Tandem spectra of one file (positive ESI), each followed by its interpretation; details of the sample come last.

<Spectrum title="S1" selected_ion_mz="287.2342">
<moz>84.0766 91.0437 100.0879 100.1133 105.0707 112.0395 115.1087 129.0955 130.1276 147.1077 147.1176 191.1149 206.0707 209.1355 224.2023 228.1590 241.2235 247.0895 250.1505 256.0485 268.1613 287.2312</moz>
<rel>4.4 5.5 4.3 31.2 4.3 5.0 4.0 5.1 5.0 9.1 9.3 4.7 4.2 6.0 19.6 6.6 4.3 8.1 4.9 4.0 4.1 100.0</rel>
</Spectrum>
Formula candidates: C15H31N2O3+ (score 0.12, explains 43%). Fragments with one fitting formula: 100.1133 C6H14N+. tR 3.6 min.

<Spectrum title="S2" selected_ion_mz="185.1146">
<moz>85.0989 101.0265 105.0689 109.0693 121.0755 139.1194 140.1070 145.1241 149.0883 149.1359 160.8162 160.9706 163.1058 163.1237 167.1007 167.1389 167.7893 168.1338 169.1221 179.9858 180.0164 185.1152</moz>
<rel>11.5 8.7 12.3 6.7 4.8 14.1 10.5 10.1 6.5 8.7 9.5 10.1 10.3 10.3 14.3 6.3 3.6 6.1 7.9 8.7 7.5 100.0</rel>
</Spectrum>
Ion formula probably C10H17O3+. This scan alone may not settle the call. tR 3.6 min.

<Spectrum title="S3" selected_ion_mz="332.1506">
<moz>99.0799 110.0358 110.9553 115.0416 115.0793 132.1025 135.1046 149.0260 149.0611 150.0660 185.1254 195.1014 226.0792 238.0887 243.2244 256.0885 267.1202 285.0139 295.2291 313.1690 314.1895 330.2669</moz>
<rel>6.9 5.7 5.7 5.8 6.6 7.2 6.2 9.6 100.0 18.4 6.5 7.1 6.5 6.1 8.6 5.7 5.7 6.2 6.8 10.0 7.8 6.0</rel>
<ann>"C6H11O+" "" "" "" "" "C6H14NO2+" "" "" "C9H9O2+" "" "" "C11H15O3+" "" "C15H12NO2+ (loss of C3H10O3)" "" "" "C14H19O5+ (loss of C4H3N)" "" "" "" "" ""</ann>
</Spectrum>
Ion formula probably C18H22NO5+. This scan alone may not settle the call. tR 3.7 min.

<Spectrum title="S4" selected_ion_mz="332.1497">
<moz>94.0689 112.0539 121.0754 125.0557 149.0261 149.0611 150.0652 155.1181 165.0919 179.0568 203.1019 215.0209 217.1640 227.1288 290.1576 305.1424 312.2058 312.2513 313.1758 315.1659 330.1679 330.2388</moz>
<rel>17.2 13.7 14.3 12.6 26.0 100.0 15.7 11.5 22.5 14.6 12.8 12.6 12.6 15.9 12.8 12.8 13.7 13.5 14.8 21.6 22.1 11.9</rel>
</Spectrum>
Ion formula probably C18H22NO5+. tR 3.7 min.

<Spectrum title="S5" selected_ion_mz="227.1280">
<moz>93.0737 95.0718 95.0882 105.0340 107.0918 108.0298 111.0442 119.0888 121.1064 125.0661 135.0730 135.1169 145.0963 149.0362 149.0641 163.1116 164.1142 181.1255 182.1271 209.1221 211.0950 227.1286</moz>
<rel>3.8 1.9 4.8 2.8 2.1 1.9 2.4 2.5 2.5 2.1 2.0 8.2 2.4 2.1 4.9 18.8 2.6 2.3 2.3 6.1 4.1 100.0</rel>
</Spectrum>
Ion formula C12H19O4+; adduct and structure open. tR 3.7 min.

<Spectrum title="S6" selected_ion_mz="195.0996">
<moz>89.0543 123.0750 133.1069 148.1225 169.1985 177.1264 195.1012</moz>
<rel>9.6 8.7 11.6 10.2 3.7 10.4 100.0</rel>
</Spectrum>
Ion formula probably C11H15O3+. This scan alone may not settle the call. tR 3.7 min.

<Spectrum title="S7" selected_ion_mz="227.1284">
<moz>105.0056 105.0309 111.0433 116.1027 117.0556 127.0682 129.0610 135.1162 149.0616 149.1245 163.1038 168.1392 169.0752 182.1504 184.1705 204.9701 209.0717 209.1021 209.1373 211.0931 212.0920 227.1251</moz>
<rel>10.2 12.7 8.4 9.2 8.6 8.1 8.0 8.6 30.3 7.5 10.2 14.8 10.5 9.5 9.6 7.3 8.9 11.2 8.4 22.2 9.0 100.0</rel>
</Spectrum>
Ion formula C12H19O4+; adduct and structure open. This scan alone may not settle the call. tR 3.7 min.

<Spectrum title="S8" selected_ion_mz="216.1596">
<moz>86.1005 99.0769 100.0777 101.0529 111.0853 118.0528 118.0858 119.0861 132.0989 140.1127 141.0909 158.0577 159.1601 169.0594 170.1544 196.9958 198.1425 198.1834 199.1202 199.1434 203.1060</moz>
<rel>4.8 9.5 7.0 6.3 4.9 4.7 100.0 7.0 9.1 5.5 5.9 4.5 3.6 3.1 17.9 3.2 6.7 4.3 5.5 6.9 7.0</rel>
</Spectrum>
Formula candidates: C11H22NO3+ (score 0.59, explains 41%). The first would be C11H21NO3 as [M+H]+. If C11H22NO3+: fragment formulas: 170.1544 C10H20NO+, 141.0909 C8H13O2+, 119.0861 C9H11+, 118.0858 C5H12NO2+. Mass differences fit CH2O2 to 170.1544. tR 3.7 min.

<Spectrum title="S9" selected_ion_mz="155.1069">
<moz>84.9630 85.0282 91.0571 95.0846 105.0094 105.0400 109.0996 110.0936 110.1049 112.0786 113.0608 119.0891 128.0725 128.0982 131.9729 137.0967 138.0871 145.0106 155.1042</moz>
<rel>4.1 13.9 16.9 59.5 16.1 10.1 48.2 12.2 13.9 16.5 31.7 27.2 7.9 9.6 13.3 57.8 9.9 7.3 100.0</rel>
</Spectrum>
Mass differences fit H2O to 137.0967, C3H6 to 113.0608. tR 3.8 min.

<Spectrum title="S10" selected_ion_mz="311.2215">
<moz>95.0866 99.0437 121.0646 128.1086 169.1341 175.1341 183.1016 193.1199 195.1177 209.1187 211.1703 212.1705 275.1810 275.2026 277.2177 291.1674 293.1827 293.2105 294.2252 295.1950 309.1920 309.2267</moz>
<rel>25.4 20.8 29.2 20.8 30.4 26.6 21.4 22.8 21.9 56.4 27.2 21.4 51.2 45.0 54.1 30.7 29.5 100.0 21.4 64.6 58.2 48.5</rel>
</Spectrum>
Ion formula probably C18H31O4+. tR 3.8 min.

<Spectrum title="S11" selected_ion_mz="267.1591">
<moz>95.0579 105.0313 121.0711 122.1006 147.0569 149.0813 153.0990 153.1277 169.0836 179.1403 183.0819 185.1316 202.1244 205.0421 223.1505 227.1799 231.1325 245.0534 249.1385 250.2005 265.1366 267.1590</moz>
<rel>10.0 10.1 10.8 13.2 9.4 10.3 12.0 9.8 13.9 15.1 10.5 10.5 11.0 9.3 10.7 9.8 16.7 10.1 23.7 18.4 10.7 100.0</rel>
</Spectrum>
Ion formula probably C15H23O4+. This scan alone may not settle the call. tR 3.8 min.

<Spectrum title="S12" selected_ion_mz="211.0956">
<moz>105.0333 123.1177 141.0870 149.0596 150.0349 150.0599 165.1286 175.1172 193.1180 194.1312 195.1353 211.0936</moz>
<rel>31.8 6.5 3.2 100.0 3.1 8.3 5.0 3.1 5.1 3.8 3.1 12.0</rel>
<ann>"C7H5O+ benzoyl" "C9H15+ (loss of C2O4)" "" "C9H9O2+ (piece *CCOC(=O)c1ccccc1)" "" "" "" "" "" "" "" ""</ann>
</Spectrum>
Likely 2-(2-Hydroxyethoxy)ethyl benzoate, O=C(OCCOCCO)c1ccccc1 (C11H14O4, [M+H]+). tR 3.8 min.
Possible structures for C11H14O4 [M+H]+ (probability): 0.72 2-(2-Hydroxyethoxy)ethyl benzoate, O=C(OCCOCCO)c1ccccc1; 0.28 something else

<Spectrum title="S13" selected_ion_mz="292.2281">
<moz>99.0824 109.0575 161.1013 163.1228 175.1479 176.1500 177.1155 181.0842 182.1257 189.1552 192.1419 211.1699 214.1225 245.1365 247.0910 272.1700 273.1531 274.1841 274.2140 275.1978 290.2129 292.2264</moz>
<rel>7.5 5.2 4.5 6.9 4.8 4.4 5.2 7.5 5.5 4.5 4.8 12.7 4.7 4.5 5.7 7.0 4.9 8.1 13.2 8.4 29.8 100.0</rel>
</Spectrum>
Ion formula probably C18H30NO2+. tR 3.8 min.

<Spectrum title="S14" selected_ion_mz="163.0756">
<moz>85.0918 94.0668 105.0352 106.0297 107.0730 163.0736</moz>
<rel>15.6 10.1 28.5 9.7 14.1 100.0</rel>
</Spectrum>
Ion formula C10H11O2+; adduct and structure open. This scan alone may not settle the call. tR 3.8 min.

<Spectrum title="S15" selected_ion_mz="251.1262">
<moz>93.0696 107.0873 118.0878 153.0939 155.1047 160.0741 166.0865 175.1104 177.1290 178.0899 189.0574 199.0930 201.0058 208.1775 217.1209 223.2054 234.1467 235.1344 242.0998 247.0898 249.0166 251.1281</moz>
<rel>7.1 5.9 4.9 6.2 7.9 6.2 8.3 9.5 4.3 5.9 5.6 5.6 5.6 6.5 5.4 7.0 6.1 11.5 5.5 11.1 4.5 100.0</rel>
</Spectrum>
Ion formula probably C12H20NaO4+. This ion alone may not settle the call. tR 3.9 min.

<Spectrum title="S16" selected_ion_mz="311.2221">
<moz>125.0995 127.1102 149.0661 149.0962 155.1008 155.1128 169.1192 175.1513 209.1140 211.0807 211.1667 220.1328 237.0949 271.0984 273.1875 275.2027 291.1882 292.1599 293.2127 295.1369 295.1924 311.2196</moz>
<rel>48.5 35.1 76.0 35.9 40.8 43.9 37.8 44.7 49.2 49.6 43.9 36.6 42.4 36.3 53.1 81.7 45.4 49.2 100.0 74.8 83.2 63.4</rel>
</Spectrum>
Ion formula probably C18H31O4+. Much of the strong signal is not assigned to this ion. tR 3.9 min.

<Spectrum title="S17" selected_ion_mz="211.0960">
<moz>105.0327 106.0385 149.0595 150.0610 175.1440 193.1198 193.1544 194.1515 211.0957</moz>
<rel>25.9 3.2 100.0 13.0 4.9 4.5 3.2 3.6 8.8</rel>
<ann>"C7H5O+ benzoyl" "" "C9H9O2+ (piece *CCOC(=O)c1ccccc1)" "" "" "" "" "" "C11H15O4+ precursor"</ann>
</Spectrum>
Likely 2-(2-Hydroxyethoxy)ethyl benzoate, O=C(OCCOCCO)c1ccccc1 (C11H14O4, [M+H]+). This scan alone may not settle the call. tR 3.9 min.
Possible structures for C11H14O4 [M+H]+ (probability): 0.76 2-(2-Hydroxyethoxy)ethyl benzoate, O=C(OCCOCCO)c1ccccc1; 0.24 something else

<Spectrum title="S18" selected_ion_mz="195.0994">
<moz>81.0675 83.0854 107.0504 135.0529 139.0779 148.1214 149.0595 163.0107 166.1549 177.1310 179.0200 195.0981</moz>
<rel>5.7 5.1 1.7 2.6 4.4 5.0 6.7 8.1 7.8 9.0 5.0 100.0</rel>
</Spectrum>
Mass differences fit C2H6O to 149.0595. Fragments with one fitting formula: 83.0854 C6H11+. tR 3.9 min.

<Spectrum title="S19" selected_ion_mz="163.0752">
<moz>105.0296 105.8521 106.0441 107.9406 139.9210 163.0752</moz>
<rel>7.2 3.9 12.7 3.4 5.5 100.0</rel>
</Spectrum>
Ion formula C10H11O2+; adduct and structure open. This scan alone may not settle the call. tR 3.9 min.

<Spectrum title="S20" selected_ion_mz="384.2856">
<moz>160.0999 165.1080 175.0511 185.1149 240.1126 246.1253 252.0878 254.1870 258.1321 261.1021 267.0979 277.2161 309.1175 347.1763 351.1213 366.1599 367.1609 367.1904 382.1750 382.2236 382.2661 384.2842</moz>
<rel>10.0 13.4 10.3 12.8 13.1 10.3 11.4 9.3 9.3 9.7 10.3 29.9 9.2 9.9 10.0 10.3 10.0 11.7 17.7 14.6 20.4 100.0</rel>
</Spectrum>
No confident match or formula. tR 3.9 min.

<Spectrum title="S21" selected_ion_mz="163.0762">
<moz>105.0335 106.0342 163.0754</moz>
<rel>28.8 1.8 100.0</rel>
<ann>"C7H5O+ (loss of C3H6O)" "" "C10H11O2+ precursor"</ann>
</Spectrum>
Ion formula C10H11O2+; adduct and structure open. This scan alone may not settle the call. tR 3.9 min.
Possible structures for C10H10O2 [M+H]+ (probability): 0.44 Benzoylacetone, CC(=O)CC(=O)c1ccccc1; 0.09 Allyl benzoate, C=CCOC(=O)c1ccccc1; 0.47 something else

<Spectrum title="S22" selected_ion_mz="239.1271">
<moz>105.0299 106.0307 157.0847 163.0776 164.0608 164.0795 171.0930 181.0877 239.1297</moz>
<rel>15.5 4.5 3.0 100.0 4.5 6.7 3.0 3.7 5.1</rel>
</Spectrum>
Ion formula C13H19O4+; adduct and structure open. This scan alone may not settle the call. Much of the strong signal is not assigned to this ion. tR 4.0 min.

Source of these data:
Species: Homo sapiens
Mass spectrometer: maXis
Sample: clinical group: deceased; treatment: decomposition of donor body outdoors; material: skin swab; method: reverse phase C18, positive ESI, maXis II; extract: 80% methanol
Study: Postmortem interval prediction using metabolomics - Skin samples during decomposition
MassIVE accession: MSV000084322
